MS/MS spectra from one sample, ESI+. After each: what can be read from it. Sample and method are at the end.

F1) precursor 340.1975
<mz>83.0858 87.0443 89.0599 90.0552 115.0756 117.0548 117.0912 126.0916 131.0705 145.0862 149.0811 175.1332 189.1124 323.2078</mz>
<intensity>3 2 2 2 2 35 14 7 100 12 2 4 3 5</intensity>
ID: Ion C14H30NO8+, likely [M+NH4]+ of C14H26O8; structure open. A better scan would help confirm this. RT 360 s.
Peaks:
- 117.0548 = C5H9O3+
- 117.0912 = C6H13O2+
- 131.0705 = C6H11O3+
- 145.0862 = C7H13O3+

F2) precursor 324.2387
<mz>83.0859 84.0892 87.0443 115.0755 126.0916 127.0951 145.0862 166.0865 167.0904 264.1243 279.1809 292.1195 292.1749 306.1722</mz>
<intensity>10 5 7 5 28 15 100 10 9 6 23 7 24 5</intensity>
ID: Ion formula probably C15H34NO6+. RT 349 s.
Peaks:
- 83.0859 = C6H11+
- 87.0443 = C4H7O2+
- 115.0755 = C6H11O2+
- 145.0862 = C7H13O3+
- 166.0865 = C9H12NO2+
- 279.1809 = C13H27O6+ (loss of C2H7N)

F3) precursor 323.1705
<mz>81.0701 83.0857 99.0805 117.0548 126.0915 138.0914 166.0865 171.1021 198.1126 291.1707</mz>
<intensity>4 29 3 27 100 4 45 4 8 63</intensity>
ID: Ion formula probably C14H27O8+. This ion alone may not settle the call. Some main peaks are unassigned, so the spectrum may be mixed. RT 373 s.

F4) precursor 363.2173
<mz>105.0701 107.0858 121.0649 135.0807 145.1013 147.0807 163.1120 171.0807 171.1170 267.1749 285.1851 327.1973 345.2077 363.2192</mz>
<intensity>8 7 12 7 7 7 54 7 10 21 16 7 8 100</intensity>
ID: Ion C21H31O5+, likely [M+H]+ of C21H30O5; structure open. Class: Steroids and steroid derivatives. RT 353 s.
Chance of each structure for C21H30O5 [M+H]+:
- CC12CCC(=O)C=C1CCC1C2C(=O)CC2(C)C1CCC2(O)C(O)CO 16%
- CC(=O)C1C(O)C(O)C2C3CCC4=CC(=O)CCC4(C)C3C(O)CC12C 3%
- CC12CCC(=O)C=C1CCC1C2C(=O)CC2(C)C(C(O)CO)CCC12O 3%
- other 78%
Peaks:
- 105.0701 = C8H9+
- 107.0858 = C8H11+
- 121.0649 = C8H9O+
- 135.0807 = C9H11O+
- 145.1013 = C11H13+
- 147.0807 = C10H11O+
- 163.1120 = C11H15O+
- 171.0807 = C12H11O+
- 171.1170 = C13H15+
- 267.1749 = C19H23O+ (loss of C2H8O4)
- 285.1851 = C19H25O2+ (loss of C2H6O3)
- 345.2077 = C21H29O4+ (loss of H2O)
- 363.2192 = precursor

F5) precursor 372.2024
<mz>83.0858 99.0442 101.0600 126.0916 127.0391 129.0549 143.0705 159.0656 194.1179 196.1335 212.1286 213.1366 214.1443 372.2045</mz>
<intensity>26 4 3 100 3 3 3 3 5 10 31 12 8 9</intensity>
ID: Ion formula probably C18H30NO7+. RT 371 s.
Peaks:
- 83.0858 = C6H11+
- 99.0442 = C5H7O2+
- 126.0916 = C7H12NO+
- 194.1179 = C11H16NO2+
- 196.1335 = C11H18NO2+
- 212.1286 = C11H18NO3+
- 214.1443 = C11H20NO3+
- 372.2045 = precursor

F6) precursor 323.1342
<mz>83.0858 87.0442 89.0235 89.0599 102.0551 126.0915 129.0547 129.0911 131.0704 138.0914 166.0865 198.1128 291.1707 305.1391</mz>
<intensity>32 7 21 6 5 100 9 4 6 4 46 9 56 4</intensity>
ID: Ion formula probably C13H23O9+. This ion alone may not settle the call. Some main peaks are unassigned, so the spectrum may be mixed. RT 346 s.

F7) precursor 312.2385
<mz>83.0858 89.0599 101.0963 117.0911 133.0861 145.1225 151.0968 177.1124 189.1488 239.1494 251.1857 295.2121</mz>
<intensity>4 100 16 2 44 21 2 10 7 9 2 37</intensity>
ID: Likely 2-[2-[2-[2-(2-butoxyethoxy)ethoxy]ethoxy]ethoxy]ethanol, CCCCOCCOCCOCCOCCOCCO (C14H30O6, [M+NH4]+). Class: Organooxygen compounds. RT 352 s.
Chance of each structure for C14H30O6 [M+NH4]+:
- 2-[2-[2-[2-(2-butoxyethoxy)ethoxy]ethoxy]ethoxy]ethanol, CCCCOCCOCCOCCOCCOCCO 73%
- other 27%
Peaks:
- 83.0858 = C6H11+
- 89.0599 = C4H9O2+
- 101.0963 = C6H13O+
- 145.1225 = C8H17O2+
- 239.1494 = C10H23O6+ (loss of C4H11N)
- 295.2121 = C14H31O6+ (loss of NH3)

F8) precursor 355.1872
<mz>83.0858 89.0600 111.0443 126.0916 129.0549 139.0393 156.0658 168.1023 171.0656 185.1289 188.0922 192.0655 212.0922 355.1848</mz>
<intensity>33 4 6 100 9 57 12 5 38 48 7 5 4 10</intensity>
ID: Ion C17H27N2O6+, likely [M+H]+ of C17H26N2O6; structure open. RT 361 s.
Peaks:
- 83.0858 = C6H11+
- 89.0600 = C4H9O2+
- 111.0443 = C6H7O2+
- 126.0916 = C7H12NO+
- 129.0549 = C6H9O3+
- 139.0393 = C7H7O3+
- 156.0658 = C7H10NO3+
- 168.1023 = C9H14NO2+
- 171.0656 = C8H11O4+
- 185.1289 = C9H17N2O2+
- 188.0922 = C8H14NO4+
- 192.0655 = C10H10NO3+
- 212.0922 = C10H14NO4+
- 355.1848 = precursor

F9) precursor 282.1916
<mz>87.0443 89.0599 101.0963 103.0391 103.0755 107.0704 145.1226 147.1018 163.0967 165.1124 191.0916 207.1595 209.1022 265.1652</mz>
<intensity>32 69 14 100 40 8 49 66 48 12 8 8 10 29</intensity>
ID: [M+NH4]+ of C12H24O6; best candidate, uncertain: 2-[2-[2-(2-butoxyethoxy)ethoxy]ethoxy]acetic acid, CCCCOCCOCCOCCOCC(=O)O. Class: Carboxylic acids and derivatives. RT 351 s.
Chance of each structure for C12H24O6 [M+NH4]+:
- 2-[2-[2-(2-butoxyethoxy)ethoxy]ethoxy]acetic acid, CCCCOCCOCCOCCOCC(=O)O 52%
- other 48%
Peaks:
- 87.0443 = C4H7O2+
- 89.0599 = C4H9O2+
- 101.0963 = C6H13O+
- 103.0391 = C4H7O3+
- 103.0755 = C5H11O2+
- 107.0704 = C4H11O3+
- 145.1226 = C8H17O2+
- 147.1018 = C7H15O3+
- 163.0967 = C7H15O4+
- 165.1124 = C7H17O4+
- 207.1595 = C10H23O4+ (loss of C2H5NO2)
- 209.1022 = C8H17O6+ (loss of C4H11N)
- 265.1652 = C12H25O6+ (loss of NH3)

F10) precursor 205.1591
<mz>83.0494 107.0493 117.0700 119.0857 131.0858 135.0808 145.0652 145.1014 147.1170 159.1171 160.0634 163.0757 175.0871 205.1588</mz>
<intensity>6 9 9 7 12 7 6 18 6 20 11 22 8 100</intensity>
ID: Ion formula C14H21O+; adduct and structure open. RT 369 s.
Peaks:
- 83.0494 = C5H7O+
- 107.0493 = C7H7O+ (loss of C7H14)
- 117.0700 = C9H9+ (loss of C5H12O)
- 119.0857 = C9H11+ (loss of C5H10O)
- 131.0858 = C10H11+ (loss of C4H10O)
- 135.0808 = C9H11O+ (loss of C5H10)
- 145.1014 = C11H13+ (loss of C3H8O)
- 147.1170 = C11H15+ (loss of C3H6O)
- 159.1171 = C12H15+ (loss of C2H6O)
- 205.1588 = precursor

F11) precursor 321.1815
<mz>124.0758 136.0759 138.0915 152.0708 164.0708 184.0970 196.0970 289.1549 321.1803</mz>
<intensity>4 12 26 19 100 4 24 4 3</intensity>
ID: Ion C17H25N2O4+, likely [M+H]+ of C17H24N2O4; structure open. A better scan would help confirm this. RT 353 s.
Peaks:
- 136.0759 = C8H10NO+
- 138.0915 = C8H12NO+
- 152.0708 = C8H10NO2+
- 164.0708 = C9H10NO2+
- 184.0970 = C9H14NO3+
- 196.0970 = C10H14NO3+
- 289.1549 = C16H21N2O3+ (loss of CH4O)
- 321.1803 = precursor

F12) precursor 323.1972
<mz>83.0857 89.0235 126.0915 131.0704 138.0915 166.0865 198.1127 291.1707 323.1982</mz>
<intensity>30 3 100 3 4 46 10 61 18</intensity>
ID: Ion C17H27N2O4+, likely [M+H]+ of C17H26N2O4; structure open. RT 347 s.
Peaks:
- 83.0857 = C6H11+
- 126.0915 = C7H12NO+
- 138.0915 = C8H12NO+
- 166.0865 = C9H12NO2+
- 198.1127 = C10H16NO3+
- 291.1707 = C16H23N2O3+ (loss of CH4O)
- 323.1982 = precursor

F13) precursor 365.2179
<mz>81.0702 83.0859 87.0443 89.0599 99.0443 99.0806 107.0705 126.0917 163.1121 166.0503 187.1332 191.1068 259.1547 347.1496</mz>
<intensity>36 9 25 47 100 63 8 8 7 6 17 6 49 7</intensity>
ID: Ion C17H33O8+, likely [M+H]+ of C17H32O8; structure open. RT 358 s.
Peaks:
- 81.0702 = C6H9+
- 83.0859 = C6H11+
- 87.0443 = C4H7O2+
- 89.0599 = C4H9O2+
- 99.0443 = C5H7O2+
- 99.0806 = C6H11O+
- 107.0705 = C4H11O3+
- 163.1121 = C11H15O+
- 187.1332 = C10H19O3+
- 191.1068 = C12H15O2+
- 259.1547 = C13H23O5+

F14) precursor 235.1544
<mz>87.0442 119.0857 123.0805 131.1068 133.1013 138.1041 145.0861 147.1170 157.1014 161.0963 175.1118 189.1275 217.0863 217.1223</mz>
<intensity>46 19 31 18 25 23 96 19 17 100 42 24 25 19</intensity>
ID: Ion C11H23O5+, likely [M+H]+ of C11H22O5; structure open. RT 368 s.

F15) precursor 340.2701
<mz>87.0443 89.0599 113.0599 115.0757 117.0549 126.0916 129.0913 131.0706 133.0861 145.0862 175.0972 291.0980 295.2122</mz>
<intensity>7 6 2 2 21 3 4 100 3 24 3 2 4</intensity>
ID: Ion C16H38NO6+, likely [M+NH4]+ of C16H34O6; structure open. Class: Organooxygen compounds. RT 353 s.
Peaks:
- 87.0443 = C4H7O2+
- 89.0599 = C4H9O2+
- 117.0549 = C5H9O3+
- 131.0706 = C6H11O3+
- 145.0862 = C7H13O3+
- 295.2122 = C14H31O6+ (loss of C2H7N)

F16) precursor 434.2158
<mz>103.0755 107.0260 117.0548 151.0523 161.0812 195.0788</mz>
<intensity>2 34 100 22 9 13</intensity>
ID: [M+NH4]+ of C17H33ClO9; best candidate, uncertain: COC(=O)COCCOCCOCCOCCOCCOCCOCCCl. Class: Carboxylic acids and derivatives. RT 366 s.
Chance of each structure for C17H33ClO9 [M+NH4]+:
- COC(=O)COCCOCCOCCOCCOCCOCCOCCCl 65%
- O=C(O)CCOCCOCCOCCOCCOCCOCCOCCCl 4%
- other 31%
Peaks:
- 107.0260 = C4H8ClO+
- 117.0548 = C5H9O3+
- 151.0523 = C6H12ClO2+
- 161.0812 = C7H13O4+
- 195.0788 = C8H16ClO3+

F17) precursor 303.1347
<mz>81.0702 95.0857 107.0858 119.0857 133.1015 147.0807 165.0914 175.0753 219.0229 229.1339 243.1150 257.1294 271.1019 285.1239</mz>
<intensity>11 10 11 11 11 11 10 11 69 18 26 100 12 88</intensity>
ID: Ion C16H19N2O4+, likely [M+H]+ of C16H18N2O4; structure open. RT 355 s.
Chance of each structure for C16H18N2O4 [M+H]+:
- C=CC1=C(C)C(=O)NC1=CC1=C(C)C(CCC(=O)O)C(=O)N1 14%
- C=CC1=C(C)C(=CC2=C(C)C(CCC(=O)O)C(=O)N2)NC1=O 8%
- other 78%
Peaks:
- 81.0702 = C6H9+
- 95.0857 = C7H11+
- 107.0858 = C8H11+
- 119.0857 = C9H11+
- 147.0807 = C10H11O+
- 165.0914 = C10H13O2+
- 175.0753 = C11H11O2+
- 229.1339 = C14H17N2O+ (loss of C2H2O3)
- 257.1294 = C15H17N2O2+ (loss of CH2O2)
- 285.1239 = C16H17N2O3+ (loss of H2O)

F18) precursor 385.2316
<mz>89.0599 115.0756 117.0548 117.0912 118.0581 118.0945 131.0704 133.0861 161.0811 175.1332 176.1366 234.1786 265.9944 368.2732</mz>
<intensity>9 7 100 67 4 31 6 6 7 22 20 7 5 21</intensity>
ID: Low-mass fragments fit 161.0811 C7H13O4+, 131.0704 C6H11O3+, 117.0912 C6H13O2+, 117.0548 C5H9O3+, 115.0756 C6H11O2+, 89.0599 C4H9O2+. No formula scored well. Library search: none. RT 370 s.

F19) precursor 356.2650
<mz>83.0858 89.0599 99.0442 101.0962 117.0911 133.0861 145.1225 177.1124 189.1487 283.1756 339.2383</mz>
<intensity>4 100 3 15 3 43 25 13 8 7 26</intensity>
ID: Likely CCCCOCCOCCOCCOCCOCCOCCO (C16H34O7, [M+NH4]+). Class: Organooxygen compounds. RT 364 s.
Chance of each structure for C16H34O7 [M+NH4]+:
- CCCCOCCOCCOCCOCCOCCOCCO 70%
- CC(C)COCCOCCOCCOCCOCCOCCO 3%
- other 27%
Peaks:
- 83.0858 = C6H11+
- 89.0599 = C4H9O2+
- 101.0962 = C6H13O+
- 145.1225 = C8H17O2+
- 177.1124 = C8H17O4+
- 189.1487 = C10H21O3+
- 283.1756 = C12H27O7+ (loss of C4H11N)
- 339.2383 = C16H35O7+ (loss of NH3)

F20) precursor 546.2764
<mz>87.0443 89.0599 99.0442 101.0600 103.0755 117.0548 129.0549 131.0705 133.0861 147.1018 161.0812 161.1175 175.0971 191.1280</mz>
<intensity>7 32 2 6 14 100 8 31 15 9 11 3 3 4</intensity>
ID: Ion formula probably C22H44NO14+. RT 361 s.
Peaks:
- 87.0443 = C4H7O2+
- 89.0599 = C4H9O2+
- 101.0600 = C5H9O2+
- 103.0755 = C5H11O2+
- 117.0548 = C5H9O3+
- 129.0549 = C6H9O3+
- 131.0705 = C6H11O3+
- 147.1018 = C7H15O3+
- 161.0812 = C7H13O4+

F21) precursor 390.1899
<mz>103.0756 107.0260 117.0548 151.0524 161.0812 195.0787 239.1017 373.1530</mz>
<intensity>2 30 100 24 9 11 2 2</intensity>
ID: [M+NH4]+ of C15H29ClO8; best candidate, uncertain: COC(=O)COCCOCCOCCOCCOCCOCCCl. Class: Carboxylic acids and derivatives. RT 354 s.
Chance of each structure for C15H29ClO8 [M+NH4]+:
- COC(=O)COCCOCCOCCOCCOCCOCCCl 65%
- O=C(O)CCOCCOCCOCCOCCOCCOCCCl 6%
- other 29%
Peaks:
- 107.0260 = C4H8ClO+
- 117.0548 = C5H9O3+
- 151.0524 = C6H12ClO2+
- 161.0812 = C7H13O4+
- 195.0787 = C8H16ClO3+

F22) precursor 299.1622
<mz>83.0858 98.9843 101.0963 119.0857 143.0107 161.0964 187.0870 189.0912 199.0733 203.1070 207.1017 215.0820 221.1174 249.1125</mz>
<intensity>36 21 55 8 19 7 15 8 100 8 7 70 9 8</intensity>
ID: [M+H]+ of C12H27O6P; best candidate, uncertain: Bis(2-butoxyethyl) hydrogen phosphate, CCCCOCCOP(=O)(O)OCCOCCCC. Class: Organic phosphoric acids and derivatives. RT 364 s.
Chance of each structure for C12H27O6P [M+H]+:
- Bis(2-butoxyethyl) hydrogen phosphate, CCCCOCCOP(=O)(O)OCCOCCCC 59%
- other 41%
Peaks:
- 83.0858 = C6H11+
- 98.9843 = H4O4P+
- 101.0963 = C6H13O+
- 119.0857 = C9H11+
- 143.0107 = C2H8O5P+
- 161.0964 = C11H13O+
- 199.0733 = C6H16O5P+

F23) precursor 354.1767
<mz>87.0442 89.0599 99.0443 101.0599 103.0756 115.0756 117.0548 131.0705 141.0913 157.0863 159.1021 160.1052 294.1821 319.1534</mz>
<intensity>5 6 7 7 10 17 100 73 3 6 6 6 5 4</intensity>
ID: Ion formula probably C14H28NO9+. This ion alone may not settle the call. RT 371 s.
Peaks:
- 87.0442 = C4H7O2+
- 89.0599 = C4H9O2+
- 99.0443 = C5H7O2+
- 101.0599 = C5H9O2+
- 103.0756 = C5H11O2+
- 115.0756 = C6H11O2+
- 117.0548 = C5H9O3+
- 131.0705 = C6H11O3+
- 157.0863 = C8H13O3+
- 159.1021 = C8H15O3+

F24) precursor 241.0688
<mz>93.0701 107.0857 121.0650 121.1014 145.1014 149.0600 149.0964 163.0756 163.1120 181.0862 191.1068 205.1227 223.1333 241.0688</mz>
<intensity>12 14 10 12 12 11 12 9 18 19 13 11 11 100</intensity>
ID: Ion formula probably C9H14NaO6+. The call may need more than this one scan. RT 357 s.

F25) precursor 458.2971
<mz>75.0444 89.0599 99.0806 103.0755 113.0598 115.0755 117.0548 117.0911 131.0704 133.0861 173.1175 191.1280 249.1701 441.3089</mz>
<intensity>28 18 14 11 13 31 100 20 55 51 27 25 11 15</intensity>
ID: Ion C20H44NO10+, likely [M+NH4]+ of C20H40O10; structure open. RT 347 s.
Peaks:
- 75.0444 = C3H7O2+
- 89.0599 = C4H9O2+
- 99.0806 = C6H11O+
- 103.0755 = C5H11O2+
- 113.0598 = C6H9O2+
- 115.0755 = C6H11O2+
- 117.0548 = C5H9O3+
- 117.0911 = C6H13O2+
- 131.0704 = C6H11O3+
- 173.1175 = C9H17O3+
- 191.1280 = C9H19O4+
- 249.1701 = C12H25O5+

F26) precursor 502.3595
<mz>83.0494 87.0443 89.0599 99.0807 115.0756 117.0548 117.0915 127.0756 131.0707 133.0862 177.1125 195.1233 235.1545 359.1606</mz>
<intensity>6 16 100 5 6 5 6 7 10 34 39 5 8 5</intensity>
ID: Ion C23H52NO10+, likely [M+NH4]+ of C23H48O10; structure open. Class: Organooxygen compounds. RT 369 s.
Chance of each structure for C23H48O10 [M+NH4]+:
- CC(CO)OCC(C)OCC(C)OCC(C)OCC(C)OCCOCCOCCOCCO (in silico) 9%
- CC(O)COC(C)COC(C)COC(C)COC(C)COCCOCCOCCOCCO (in silico) 8%
- other 83%
Peaks:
- 83.0494 = C5H7O+
- 87.0443 = C4H7O2+
- 89.0599 = C4H9O2+
- 99.0807 = C6H11O+
- 115.0756 = C6H11O2+
- 117.0548 = C5H9O3+
- 117.0915 = C6H13O2+
- 127.0756 = C7H11O2+
- 131.0707 = C6H11O3+
- 177.1125 = C8H17O4+
- 195.1233 = C8H19O5+
- 235.1545 = C11H23O5+

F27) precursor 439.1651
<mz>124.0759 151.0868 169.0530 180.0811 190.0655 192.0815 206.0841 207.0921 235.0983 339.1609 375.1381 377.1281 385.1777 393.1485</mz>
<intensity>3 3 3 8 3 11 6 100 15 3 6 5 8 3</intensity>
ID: Tentatively CC(O)CCc1nc(Cl)c(CO)n1Cc1ccc(-c2ccccc2-c2nn[nH]n2)cc1 or a related isomer (C22H23ClN6O2, [M+H]+). RT 363 s.
Chance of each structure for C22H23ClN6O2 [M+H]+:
- CC(O)CCc1nc(Cl)c(CO)n1Cc1ccc(-c2ccccc2-c2nn[nH]n2)cc1 32%
- CCCC(O)c1nc(Cl)c(CO)n1Cc1ccc(-c2ccccc2-c2nn[nH]n2)cc1 6%
- other 62%
Peaks:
- 180.0811 = C13H10N+
- 192.0815 = C14H10N+
- 207.0921 = C14H11N2+
- 235.0983 = C14H11N4+
- 377.1281 = C20H18ClN6+ (loss of C2H6O2)
- 385.1777 = C22H21N6O+ (loss of H3ClO)

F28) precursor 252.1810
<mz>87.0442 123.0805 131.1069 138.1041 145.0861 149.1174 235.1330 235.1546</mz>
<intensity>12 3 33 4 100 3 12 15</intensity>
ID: Ion formula probably C11H26NO5+. This ion alone may not settle the call. Some main peaks are unassigned, so the spectrum may be mixed. RT 367 s.

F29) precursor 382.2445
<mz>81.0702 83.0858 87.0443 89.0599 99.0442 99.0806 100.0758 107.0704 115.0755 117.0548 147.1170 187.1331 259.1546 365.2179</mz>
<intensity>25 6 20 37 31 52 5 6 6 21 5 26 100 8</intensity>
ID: Ion C17H36NO8+, likely [M+NH4]+ of C17H32O8; structure open. RT 358 s.
Peaks:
- 81.0702 = C6H9+
- 83.0858 = C6H11+
- 87.0443 = C4H7O2+
- 89.0599 = C4H9O2+
- 99.0442 = C5H7O2+
- 99.0806 = C6H11O+
- 107.0704 = C4H11O3+
- 115.0755 = C6H11O2+
- 117.0548 = C5H9O3+
- 147.1170 = C11H15+
- 187.1331 = C10H19O3+
- 365.2179 = C17H33O8+ (loss of NH3)

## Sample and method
Source given for the study: environmental samples
Acquired on: Q Exactive
This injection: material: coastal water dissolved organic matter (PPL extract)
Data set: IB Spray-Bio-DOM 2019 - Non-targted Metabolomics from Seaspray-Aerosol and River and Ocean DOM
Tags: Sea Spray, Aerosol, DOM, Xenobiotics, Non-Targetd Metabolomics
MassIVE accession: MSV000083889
